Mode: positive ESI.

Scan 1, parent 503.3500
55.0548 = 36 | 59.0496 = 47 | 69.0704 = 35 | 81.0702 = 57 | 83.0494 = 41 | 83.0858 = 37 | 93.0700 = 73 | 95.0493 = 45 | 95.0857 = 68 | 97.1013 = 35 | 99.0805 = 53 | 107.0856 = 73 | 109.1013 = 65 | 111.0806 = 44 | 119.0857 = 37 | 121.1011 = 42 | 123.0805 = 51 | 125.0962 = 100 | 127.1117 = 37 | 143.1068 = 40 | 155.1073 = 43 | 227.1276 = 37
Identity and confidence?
Ranked ion formulas (unconfirmed): C27H52O6P+ 0.42. By mass alone: 155.1073 C9H15O2+, 119.0857 C9H11+, 109.1013 C8H13+, 107.0856 C8H11+, 97.1013 C7H13+, 95.0857 C7H11+, 93.0700 C7H9+, 83.0858 C6H11+, 81.0702 C6H9+, 69.0704 C5H9+, 59.0496 C3H7O+, 55.0548 C4H7+. It comes off at 243 s.

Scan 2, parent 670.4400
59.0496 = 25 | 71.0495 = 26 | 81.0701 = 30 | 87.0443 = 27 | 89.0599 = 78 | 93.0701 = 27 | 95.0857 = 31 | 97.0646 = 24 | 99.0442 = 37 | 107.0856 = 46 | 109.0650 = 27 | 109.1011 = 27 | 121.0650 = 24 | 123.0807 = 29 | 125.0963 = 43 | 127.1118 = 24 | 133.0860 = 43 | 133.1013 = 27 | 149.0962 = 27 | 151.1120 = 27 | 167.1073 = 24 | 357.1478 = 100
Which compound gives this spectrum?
By mass alone: 133.1013 C10H13+, 109.1011 C8H13+, 107.0856 C8H11+, 95.0857 C7H11+, 93.0701 C7H9+, 89.0599 C4H9O2+, 87.0443 C4H7O2+, 81.0701 C6H9+, 71.0495 C4H7O+, 59.0496 C3H7O+. It comes off at 243 s.

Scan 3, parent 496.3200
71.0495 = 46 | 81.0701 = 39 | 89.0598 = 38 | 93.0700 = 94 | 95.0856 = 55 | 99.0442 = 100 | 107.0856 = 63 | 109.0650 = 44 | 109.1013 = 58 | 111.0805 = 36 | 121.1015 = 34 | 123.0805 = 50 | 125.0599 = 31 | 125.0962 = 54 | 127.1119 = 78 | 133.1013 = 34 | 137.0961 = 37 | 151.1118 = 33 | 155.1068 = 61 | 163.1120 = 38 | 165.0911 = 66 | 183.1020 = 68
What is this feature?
By mass alone: 133.1013 C10H13+, 109.1013 C8H13+, 107.0856 C8H11+, 95.0856 C7H11+, 93.0700 C7H9+, 89.0598 C4H9O2+, 81.0701 C6H9+, 71.0495 C4H7O+. It comes off at 239 s.

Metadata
Sample origin: Homo sapiens
Mass spectrometer: Q Exactive
Material: oral cavity swab
Time: day 1
Extract: ethanol-water (9:1)
Method: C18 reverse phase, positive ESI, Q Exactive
Tags: SEED, untargeted metabolomics, fecal
MassIVE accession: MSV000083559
